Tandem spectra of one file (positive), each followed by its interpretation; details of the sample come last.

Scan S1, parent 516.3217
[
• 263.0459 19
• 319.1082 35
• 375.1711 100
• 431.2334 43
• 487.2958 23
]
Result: Formula candidates: C30H47NO4P+ (score 0.42, explains 100%). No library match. Observed at 6.2 min.

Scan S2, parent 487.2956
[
• 263.0460 43 (C13H12O4P+)
• 319.1084 52 (C17H20O4P+ loss of C12H24)
• 375.1712 100 (C21H28O4P+ loss of C8H16)
• 431.2334 19 (C25H36O4P+ loss of C4H8)
]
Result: [M+H]+ of C29H43O4P; best candidate, uncertain: CC(C)(C)c1cc2c(c(C(C)(C)C)c1)OP(=O)(O)Oc1c(cc(C(C)(C)C)cc1C(C)(C)C)C2. Likely class: Organic phosphoric acids and derivatives. Observed at 6.3 min.
Structure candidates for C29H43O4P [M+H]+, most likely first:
0.54 CC(C)(C)c1cc2c(c(C(C)(C)C)c1)OP(=O)(O)Oc1c(cc(C(C)(C)C)cc1C(C)(C)C)C2
0.04 CC(C)(C)c1ccc2c(C(C)(C)C)c1Cc1c(C(C)(C)C)ccc(c1C(C)(C)C)OP(=O)(O)O2
0.04 COP1(=O)Oc2c(cc(C(C)(C)C)cc2C(C)(C)C)-c2cc(C(C)(C)C)cc(C(C)(C)C)c2O1
0.04 CC(C)(C)c1cc2c(c(C(C)(C)C)c1)Cc1c(cc(C(C)(C)C)cc1C(C)(C)C)OP(=O)(O)O2
0.34 not listed

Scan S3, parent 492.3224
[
• 251.0461 45 (C12H12O4P+)
• 281.2466 14
• 307.1082 61 (C16H20O4P+ loss of C12H27N)
• 363.1712 100 (C20H28O4P+ loss of C8H19N)
• 419.2335 44 (C24H36O4P+ loss of C4H11N)
• 475.2958 15 (C28H44O4P+ loss of NH3)
]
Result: [M+NH4]+ of C28H43O4P; best candidate, uncertain: bis(2,4-ditert-butylphenyl) hydrogen phosphate, CC(C)(C)c1ccc(OP(=O)(O)Oc2ccc(C(C)(C)C)cc2C(C)(C)C)c(C(C)(C)C)c1. Observed at 6.3 min.
Structure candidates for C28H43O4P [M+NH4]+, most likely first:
0.63 bis(2,4-ditert-butylphenyl) hydrogen phosphate, CC(C)(C)c1ccc(OP(=O)(O)Oc2ccc(C(C)(C)C)cc2C(C)(C)C)c(C(C)(C)C)c1
0.04 bis(2,6-ditert-butylphenyl) hydrogen phosphate, CC(C)(C)c1cccc(C(C)(C)C)c1OP(=O)(O)Oc1c(C(C)(C)C)cccc1C(C)(C)C
0.03 bis(3,5-ditert-butylphenyl) hydrogen phosphate, CC(C)(C)c1cc(OP(=O)(O)Oc2cc(C(C)(C)C)cc(C(C)(C)C)c2)cc(C(C)(C)C)c1
0.30 not listed

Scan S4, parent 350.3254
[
• 81.0698 9 (C6H9+)
• 83.0853 8 (C6H11+)
• 85.1011 53 (C6H13+)
• 89.0596 89
• 95.0852 9 (C7H11+)
• 107.0696 8 (C4H11O3+)
• 117.0908 15 (C6H13O2+)
• 133.0857 23
• 151.0961 100 (C6H15O4+ loss of C13H29N)
• 333.2990 12 (C19H41O4+ loss of NH3)
]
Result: Tentatively 2-[2-(2-tridecoxyethoxy)ethoxy]ethanol, CCCCCCCCCCCCCOCCOCCOCCO or a related isomer (C19H40O4, [M+NH4]+). Observed at 6.2 min.
Structure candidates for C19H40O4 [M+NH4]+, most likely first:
0.57 2-[2-(2-tridecoxyethoxy)ethoxy]ethanol, CCCCCCCCCCCCCOCCOCCOCCO
0.43 not listed

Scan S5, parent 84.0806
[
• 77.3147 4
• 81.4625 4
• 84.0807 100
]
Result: Composition C5H10N+; not identified further. This scan alone may not settle the call. Observed at 6.2 min.

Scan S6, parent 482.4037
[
• 85.1010 15 (C6H13+)
• 89.0595 100
• 91.0534 6 (C7H7+)
• 133.0855 59
• 177.1116 19
• 223.0625 7
• 283.1740 25 (C12H27O7+ loss of C13H29N)
• 301.0577 13
• 390.1759 8
• 465.3773 17 (C25H53O7+ loss of NH3)
]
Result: Likely formula C25H52O7 ([M+NH4]+, ion C25H56NO7+). Observed at 6.1 min.
Structure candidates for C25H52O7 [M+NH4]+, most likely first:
0.28 CCCCCCCCCCCCCOCCOCCOCCOCCOCCOCCO
0.06 CCCCCCCCCCCC(C)OCCOCCOCCOCCOCCOCCO (in silico)
0.66 not listed

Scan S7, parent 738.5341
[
• 81.0698 12 (C6H9+)
• 89.0596 24 (C4H9O2+)
• 95.0853 13 (C7H11+)
• 109.1008 8 (C8H13+)
• 133.0856 15 (C6H13O3+)
• 177.1116 4 (C8H17O4+)
• 307.2620 100 (C20H35O2+)
]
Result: Likely CCCCCC=CCC=CCCCCCCCC(=O)OCCOCCOCCOCCOCCOCCOCCOCCOCCOCCO or a close isomer (C38H72O12, [M+NH4]+). Likely class: Fatty Acyls. Observed at 6.3 min.
Structure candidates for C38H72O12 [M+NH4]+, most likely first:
0.71 CCCCCC=CCC=CCCCCCCCC(=O)OCCOCCOCCOCCOCCOCCOCCOCCOCCOCCO
0.29 not listed

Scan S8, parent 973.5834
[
• 263.0459 23 (C13H12O4P+)
• 319.1083 44 (C17H20O4P+)
• 375.1711 100 (C21H28O4P+)
• 431.2333 42 (C25H36O4P+)
• 487.2955 17
]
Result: Ion formula probably C58H87O8P2+. Observed at 6.0 min.
Structure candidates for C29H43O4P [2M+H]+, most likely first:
0.30 CC(C)(C)c1cc2c(c(C(C)(C)C)c1)OP(=O)(O)Oc1c(cc(C(C)(C)C)cc1C(C)(C)C)C2
0.70 not listed

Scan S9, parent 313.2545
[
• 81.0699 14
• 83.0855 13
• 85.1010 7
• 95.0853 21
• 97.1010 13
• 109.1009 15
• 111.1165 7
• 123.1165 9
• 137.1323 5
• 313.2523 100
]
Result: By mass alone: 137.1323 C10H17+, 123.1165 C9H15+, 111.1165 C8H15+, 109.1009 C8H13+, 97.1010 C7H13+, 95.0853 C7H11+, 85.1010 C6H13+, 83.0855 C6H11+, 81.0699 C6H9+. Formula candidates: C19H37OS+ (score 0.19, explains 79%). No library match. Observed at 6.3 min.

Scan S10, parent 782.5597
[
• 81.0699 15 (C6H9+)
• 83.0854 4 (C6H11+)
• 89.0596 30 (C4H9O2+)
• 95.0854 14 (C7H11+)
• 109.1008 9 (C8H13+)
• 133.0855 21 (C6H13O3+)
• 307.2620 100 (C20H35O2+)
]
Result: Likely formula C40H76O13 ([M+NH4]+, ion C40H80NO13+). Observed at 6.3 min.
Structure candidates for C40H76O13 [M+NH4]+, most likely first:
0.20 CCCCCC=CCC=CCCCCCCCC(=O)OCCOCCOCCOCCOCCOCCOCCOCCOCCOCCOCCO (in silico)
0.80 not listed

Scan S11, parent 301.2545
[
• 77.0057 4 (C2H5OS+)
• 81.0699 4 (C6H9+)
• 83.0855 13 (C6H11+)
• 85.1009 4 (C6H13+)
• 87.0263 4 (C4H7S+)
• 95.0853 6 (C7H11+)
• 97.1010 12 (C7H13+)
• 109.1010 4 (C8H13+ loss of C10H24OS)
• 111.1166 5 (C8H15+ loss of C10H22OS)
• 301.2549 100 (precursor)
]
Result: Likely formula C18H36OS ([M+H]+, ion C18H37OS+). Observed at 6.3 min.

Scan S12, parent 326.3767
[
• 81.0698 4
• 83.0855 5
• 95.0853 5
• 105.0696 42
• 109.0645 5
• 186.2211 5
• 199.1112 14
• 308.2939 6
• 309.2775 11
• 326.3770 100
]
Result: Ion formula probably C22H48N+. The call may need more than this one scan. Observed at 6.0 min.

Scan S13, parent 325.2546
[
• 81.0698 8 (C6H9+)
• 95.0852 13 (C7H11+)
• 109.1009 12 (C8H13+)
• 121.1009 5 (C9H13+)
• 123.1165 6 (C9H15+)
• 135.1165 4 (C10H15+ loss of C10H22OS)
• 149.1323 4 (C11H17+ loss of C9H20OS)
• 209.1165 5
• 237.1113 4
• 325.2552 100 (precursor)
]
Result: Ion formula probably C20H37OS+. Observed at 6.2 min.

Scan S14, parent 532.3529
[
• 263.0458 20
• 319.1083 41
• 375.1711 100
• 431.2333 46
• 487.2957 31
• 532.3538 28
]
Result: Mass differences fit C2H7N to 487.2957. Formula candidates: C31H51NO4P+ (score 0.43, explains 100%). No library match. Observed at 6.1 min.

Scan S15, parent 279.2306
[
• 79.0542 4 (C6H7+)
• 95.0853 5 (C7H11+ loss of C11H20O2)
• 97.0645 5 (C6H9O+ loss of C12H22O)
• 113.0594 4 (C6H9O2+ loss of C12H22)
• 125.0594 56 (C7H9O2+ loss of C11H22)
• 139.0750 10 (C8H11O2+ loss of C10H20)
• 143.0699 26
• 149.0230 11
• 153.0906 4 (C9H13O2+ loss of C9H18)
• 279.2309 100 (precursor)
]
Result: Ion formula probably C18H31O2+. Observed at 6.2 min.

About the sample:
Source: Homo sapiens
MS platform: Q Exactive
Study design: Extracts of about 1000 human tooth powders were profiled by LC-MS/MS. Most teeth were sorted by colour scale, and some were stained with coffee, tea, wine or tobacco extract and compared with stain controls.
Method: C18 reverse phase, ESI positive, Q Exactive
Clinical group: no disease reported
Extract: methanol-water (1:1)
Material: tooth powder
Dataset: phase2 1000 teeth
Tags: Teeth, Stains
